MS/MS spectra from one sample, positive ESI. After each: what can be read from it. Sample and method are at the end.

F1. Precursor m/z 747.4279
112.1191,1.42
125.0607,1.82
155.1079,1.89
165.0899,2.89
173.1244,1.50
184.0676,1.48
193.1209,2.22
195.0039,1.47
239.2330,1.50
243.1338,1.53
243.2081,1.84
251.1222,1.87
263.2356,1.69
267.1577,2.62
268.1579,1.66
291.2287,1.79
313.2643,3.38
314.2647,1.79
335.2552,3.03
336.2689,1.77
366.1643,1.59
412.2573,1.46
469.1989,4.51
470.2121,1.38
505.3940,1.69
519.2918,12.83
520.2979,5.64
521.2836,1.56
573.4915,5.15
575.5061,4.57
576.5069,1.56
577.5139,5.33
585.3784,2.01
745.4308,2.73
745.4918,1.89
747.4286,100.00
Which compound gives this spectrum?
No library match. No formula scored well. Observed at 6.5 min.

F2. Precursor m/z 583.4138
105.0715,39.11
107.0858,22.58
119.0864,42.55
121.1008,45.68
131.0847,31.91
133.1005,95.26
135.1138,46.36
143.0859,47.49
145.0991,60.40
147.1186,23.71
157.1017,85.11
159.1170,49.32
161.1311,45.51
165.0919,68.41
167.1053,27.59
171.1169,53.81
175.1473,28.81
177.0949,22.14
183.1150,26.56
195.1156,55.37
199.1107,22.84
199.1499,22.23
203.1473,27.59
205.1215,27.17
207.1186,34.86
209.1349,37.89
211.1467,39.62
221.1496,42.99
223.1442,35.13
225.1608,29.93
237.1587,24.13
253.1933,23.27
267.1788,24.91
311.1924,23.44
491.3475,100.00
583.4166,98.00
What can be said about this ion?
C40H55O3+; most likely C40H54O3 as [M+H]+. No structure assigned. Observed at 6.7 min.

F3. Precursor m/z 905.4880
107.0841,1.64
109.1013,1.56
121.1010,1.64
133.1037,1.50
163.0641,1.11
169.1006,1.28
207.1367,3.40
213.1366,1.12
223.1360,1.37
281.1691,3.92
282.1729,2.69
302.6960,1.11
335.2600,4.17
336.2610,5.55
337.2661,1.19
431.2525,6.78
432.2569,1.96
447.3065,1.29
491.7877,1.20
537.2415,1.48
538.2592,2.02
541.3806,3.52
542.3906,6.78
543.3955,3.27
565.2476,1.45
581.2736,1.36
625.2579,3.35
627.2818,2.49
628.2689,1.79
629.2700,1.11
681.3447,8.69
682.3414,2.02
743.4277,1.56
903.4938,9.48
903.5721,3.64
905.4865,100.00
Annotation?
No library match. No formula scored well. Small ions: 169.1006 C13H13+, 121.1010 C9H13+, 109.1013 C8H13+. Observed at 6.7 min.

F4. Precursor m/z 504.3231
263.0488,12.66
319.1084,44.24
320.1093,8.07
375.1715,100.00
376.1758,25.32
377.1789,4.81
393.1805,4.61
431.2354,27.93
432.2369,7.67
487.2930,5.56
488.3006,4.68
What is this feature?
Best ion formula, uncertain: C29H47NO4P+. This ion alone may not settle the call. Observed at 6.8 min.
Peaks: 319.1084: C17H20O4P+; 375.1715: C21H28O4P+; 431.2354: C25H36O4P+ (C4H11N lost)

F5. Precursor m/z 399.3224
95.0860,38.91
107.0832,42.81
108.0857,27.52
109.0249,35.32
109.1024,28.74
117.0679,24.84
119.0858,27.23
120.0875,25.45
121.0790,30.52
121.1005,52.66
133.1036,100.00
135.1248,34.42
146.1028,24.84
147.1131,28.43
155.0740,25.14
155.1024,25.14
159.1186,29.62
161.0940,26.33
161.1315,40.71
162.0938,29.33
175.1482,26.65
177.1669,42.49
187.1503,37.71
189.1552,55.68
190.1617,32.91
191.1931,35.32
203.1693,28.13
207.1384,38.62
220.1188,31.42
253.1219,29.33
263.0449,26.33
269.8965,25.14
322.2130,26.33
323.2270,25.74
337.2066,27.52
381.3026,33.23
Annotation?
Best ion formula, uncertain: C27H43O2+. This scan alone may not settle the call. Observed at 6.9 min.

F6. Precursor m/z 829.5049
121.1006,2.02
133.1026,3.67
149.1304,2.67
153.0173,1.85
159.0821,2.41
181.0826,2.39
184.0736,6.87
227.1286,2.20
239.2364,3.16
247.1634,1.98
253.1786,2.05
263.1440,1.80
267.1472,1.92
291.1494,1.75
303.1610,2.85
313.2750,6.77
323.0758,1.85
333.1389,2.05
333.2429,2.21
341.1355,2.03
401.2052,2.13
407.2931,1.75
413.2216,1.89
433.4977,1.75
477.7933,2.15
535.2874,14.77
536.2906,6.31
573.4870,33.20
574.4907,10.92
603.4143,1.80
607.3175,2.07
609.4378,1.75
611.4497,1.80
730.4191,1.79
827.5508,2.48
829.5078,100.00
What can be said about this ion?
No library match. No formula scored well. Small ions: 121.1006 C9H13+. Observed at 6.9 min.

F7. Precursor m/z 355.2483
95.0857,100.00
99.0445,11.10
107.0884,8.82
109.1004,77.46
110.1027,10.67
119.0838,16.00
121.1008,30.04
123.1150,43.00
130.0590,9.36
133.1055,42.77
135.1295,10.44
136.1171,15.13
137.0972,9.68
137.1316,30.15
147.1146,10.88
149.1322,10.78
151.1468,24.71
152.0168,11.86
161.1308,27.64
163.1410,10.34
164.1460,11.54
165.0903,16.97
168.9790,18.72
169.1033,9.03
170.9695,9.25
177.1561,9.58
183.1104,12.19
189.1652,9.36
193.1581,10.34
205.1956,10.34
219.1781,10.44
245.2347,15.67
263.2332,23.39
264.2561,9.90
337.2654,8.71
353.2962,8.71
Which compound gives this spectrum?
Best ion formula, uncertain: C20H35O5+. Observed at 7.0 min.

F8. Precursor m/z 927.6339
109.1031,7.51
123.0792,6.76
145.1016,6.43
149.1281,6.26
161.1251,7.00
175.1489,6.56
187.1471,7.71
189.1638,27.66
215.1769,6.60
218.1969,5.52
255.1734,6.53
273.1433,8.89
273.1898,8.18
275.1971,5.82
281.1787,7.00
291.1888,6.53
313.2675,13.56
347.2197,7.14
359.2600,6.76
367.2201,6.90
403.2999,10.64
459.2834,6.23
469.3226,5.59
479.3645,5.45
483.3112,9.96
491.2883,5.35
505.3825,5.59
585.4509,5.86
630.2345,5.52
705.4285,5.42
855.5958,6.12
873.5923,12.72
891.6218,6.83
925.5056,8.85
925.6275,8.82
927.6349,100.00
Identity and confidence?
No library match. No formula scored well. Small ions: 149.1281 C6H17N2O2+, 145.1016 C11H13+. Observed at 7.2 min.

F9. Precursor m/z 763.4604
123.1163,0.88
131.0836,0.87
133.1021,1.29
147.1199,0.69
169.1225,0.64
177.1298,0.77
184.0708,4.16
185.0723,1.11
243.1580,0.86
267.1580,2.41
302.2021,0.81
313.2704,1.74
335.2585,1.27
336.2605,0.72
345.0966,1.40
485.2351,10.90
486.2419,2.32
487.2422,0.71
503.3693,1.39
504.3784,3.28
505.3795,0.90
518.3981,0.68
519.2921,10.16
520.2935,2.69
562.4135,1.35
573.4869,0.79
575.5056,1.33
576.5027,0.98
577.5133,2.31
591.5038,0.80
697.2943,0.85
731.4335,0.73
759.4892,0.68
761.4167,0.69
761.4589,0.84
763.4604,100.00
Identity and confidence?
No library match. No formula scored well. Small ions: 169.1225 C10H17O2+, 123.1163 C9H15+. Observed at 7.2 min.

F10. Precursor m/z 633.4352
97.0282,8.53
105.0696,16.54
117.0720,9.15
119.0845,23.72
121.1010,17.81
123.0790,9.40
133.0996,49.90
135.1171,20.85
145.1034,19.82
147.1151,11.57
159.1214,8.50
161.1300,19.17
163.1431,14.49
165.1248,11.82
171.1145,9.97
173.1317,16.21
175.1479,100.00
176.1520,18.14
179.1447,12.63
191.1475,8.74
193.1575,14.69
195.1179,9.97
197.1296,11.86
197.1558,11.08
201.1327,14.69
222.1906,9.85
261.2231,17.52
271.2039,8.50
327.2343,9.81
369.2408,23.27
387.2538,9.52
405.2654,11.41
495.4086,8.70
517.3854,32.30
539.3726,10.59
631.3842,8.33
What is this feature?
Best ion formula, uncertain: C37H61O8+. Observed at 7.2 min.
Peaks: 97.0282: C5H5O2+; 105.0696: C8H9+; 119.0845: C9H11+; 121.1010: C9H13+; 135.1171: C10H15+; 173.1317: C13H17+; 175.1479: C13H19+; 193.1575: C13H21O+; 271.2039: C19H27O+; 369.2408: C24H33O3+; 387.2538: C24H35O4+; 405.2654: C24H37O5+; 517.3854: C32H53O5+; 539.3726: C34H51O5+ (C3H10O3 lost)
Candidates for C37H60O8 [M+H]+, with the chance of each: momordicoside F1, COC(C)(C)C=CCC(C)C1CCC2(C)C3C=CC45OCC3(CCC12C)C4CCC(OC1OC(CO)C(O)C(O)C1O)C5(C)C: 13%; none of these: 87%

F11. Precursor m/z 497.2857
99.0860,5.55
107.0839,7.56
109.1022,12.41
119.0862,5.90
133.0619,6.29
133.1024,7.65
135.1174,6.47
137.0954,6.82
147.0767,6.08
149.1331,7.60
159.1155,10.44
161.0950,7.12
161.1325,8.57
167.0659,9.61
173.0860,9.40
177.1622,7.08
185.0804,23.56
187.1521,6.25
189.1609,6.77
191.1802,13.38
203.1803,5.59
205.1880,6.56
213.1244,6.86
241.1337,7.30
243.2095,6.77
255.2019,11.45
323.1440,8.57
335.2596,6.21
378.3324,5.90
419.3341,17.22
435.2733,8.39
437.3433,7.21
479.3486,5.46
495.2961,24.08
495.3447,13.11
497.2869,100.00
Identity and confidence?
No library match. No formula scored well. Small ions: 161.1325 C12H17+, 149.1331 C11H17+, 135.1174 C10H15+, 119.0862 C9H11+. Observed at 7.3 min.

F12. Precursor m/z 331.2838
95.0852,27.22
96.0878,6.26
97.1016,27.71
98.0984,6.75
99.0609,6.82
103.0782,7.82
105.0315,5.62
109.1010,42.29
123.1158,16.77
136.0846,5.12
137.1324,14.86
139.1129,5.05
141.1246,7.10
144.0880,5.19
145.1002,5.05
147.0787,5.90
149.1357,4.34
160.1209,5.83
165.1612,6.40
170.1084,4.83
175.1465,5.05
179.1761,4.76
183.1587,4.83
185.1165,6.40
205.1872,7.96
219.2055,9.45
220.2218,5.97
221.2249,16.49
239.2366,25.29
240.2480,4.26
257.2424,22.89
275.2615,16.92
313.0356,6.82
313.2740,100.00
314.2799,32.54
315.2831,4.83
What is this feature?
C19H39O4+; most likely C19H38O4 as [M+H]+. No structure assigned. Observed at 7.3 min.
Peaks: 95.0852: C7H11+; 97.1016: C7H13+; 109.1010: C8H13+; 123.1158: C9H15+; 137.1324: C10H17+; 145.1002: C11H13+; 221.2249: C16H29+; 239.2366: C16H31O+ (C3H8O3 lost); 313.2740: C19H37O3+ (H2O lost)

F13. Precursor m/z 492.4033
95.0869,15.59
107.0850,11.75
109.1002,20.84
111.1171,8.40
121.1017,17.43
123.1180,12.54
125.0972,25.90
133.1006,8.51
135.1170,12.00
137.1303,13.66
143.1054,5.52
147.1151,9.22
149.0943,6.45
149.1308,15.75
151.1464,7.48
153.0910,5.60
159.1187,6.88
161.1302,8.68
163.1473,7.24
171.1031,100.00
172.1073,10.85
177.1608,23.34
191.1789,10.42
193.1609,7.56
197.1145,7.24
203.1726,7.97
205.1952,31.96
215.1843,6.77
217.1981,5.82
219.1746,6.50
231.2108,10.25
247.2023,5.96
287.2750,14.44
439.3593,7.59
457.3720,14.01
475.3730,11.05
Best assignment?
Best ion formula, uncertain: C30H54NO4+. This ion alone may not settle the call. Observed at 7.6 min.
Peaks: 107.0850: C8H11+; 109.1002: C8H13+; 111.1171: C8H15+; 121.1017: C9H13+; 133.1006: C10H13+; 135.1170: C10H15+; 153.0910: C9H13O2+; 163.1473: C12H19+; 171.1031: C12H13N+•; 191.1789: C14H23+; 205.1952: C15H25+; 219.1746: C15H23O+; 231.2108: C17H27+

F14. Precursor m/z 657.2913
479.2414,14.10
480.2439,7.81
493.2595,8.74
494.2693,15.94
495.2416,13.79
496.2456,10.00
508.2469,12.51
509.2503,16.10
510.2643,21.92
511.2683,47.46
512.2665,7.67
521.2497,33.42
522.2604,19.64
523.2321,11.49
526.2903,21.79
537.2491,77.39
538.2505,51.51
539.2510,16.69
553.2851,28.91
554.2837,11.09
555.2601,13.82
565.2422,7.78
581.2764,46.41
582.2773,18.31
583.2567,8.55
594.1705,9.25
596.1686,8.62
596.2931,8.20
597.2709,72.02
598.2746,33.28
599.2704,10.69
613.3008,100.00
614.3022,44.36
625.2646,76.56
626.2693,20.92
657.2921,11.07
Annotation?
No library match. No formula scored well. Precursor loses CH4O to 625.2646, CO2 to 613.3008, C2H4O2 to 597.2709. Observed at 7.9 min.

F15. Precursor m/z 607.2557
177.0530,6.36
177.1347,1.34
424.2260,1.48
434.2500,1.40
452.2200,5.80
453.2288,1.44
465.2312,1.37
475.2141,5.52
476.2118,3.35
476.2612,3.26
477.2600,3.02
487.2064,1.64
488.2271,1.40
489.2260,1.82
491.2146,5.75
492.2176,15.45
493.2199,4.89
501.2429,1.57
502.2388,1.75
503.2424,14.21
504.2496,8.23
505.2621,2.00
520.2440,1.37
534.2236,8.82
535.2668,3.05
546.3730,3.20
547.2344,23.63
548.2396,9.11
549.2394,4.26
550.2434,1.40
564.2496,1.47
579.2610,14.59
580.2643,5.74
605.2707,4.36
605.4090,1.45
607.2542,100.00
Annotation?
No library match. No formula scored well. Precursor loses CO to 579.2610, C2H4O2 to 547.2344, C5H8O4 to 475.2141. Observed at 8.1 min.

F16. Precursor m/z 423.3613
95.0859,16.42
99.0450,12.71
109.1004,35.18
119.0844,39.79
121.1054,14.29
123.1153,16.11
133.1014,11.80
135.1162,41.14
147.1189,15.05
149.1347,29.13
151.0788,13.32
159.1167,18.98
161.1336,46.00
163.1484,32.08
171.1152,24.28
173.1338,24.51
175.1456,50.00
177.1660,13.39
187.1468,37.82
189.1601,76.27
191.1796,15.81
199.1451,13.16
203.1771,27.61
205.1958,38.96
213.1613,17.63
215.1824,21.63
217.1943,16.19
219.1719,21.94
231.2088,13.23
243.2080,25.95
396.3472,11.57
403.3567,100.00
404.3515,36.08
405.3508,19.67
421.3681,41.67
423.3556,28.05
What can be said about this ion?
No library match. No formula scored well. Precursor loses H2O to 405.3508, HF to 403.3567. Small ions: 163.1484 C12H19+, 159.1167 C12H15+, 135.1162 C10H15+, 133.1014 C10H13+, 109.1004 C8H13+, 95.0859 C7H11+. Observed at 8.2 min.

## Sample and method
Source: Acer (maple)
Acquired on: maXis
Run details: method: maXis Q-TOF, C18, positive ESI; material: maple leaves; extract: DCM:MeOH 2:1
Dataset: 3DAtta texana fungus garden
MassIVE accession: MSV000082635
